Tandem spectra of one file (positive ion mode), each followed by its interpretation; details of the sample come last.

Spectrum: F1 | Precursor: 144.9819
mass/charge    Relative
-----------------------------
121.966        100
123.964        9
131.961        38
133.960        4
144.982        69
Likely inorganic or metal-containing ion. Confidence 0.80. RT = 10.6 min

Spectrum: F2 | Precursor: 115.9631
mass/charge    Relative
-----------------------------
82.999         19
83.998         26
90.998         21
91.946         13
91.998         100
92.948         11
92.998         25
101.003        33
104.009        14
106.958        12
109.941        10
Likely inorganic or metal-containing ion. A better scan would help confirm this. Confidence 0.55. RT = 10.7 min

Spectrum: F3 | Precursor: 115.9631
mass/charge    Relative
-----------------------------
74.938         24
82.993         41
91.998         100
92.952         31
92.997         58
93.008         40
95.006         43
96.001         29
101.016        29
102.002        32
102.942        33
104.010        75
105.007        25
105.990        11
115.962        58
Likely inorganic or metal-containing ion. A better scan would help confirm this. Confidence 0.59. RT = 11.1 min

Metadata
Source: Citrus sinensis
Mass spectrometer: maXis 4G
Study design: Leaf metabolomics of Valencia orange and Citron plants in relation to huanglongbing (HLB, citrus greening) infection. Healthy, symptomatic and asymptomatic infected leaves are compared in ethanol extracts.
Run details: extract: ethanol; strain: Valencia orange; material: leaf
Title: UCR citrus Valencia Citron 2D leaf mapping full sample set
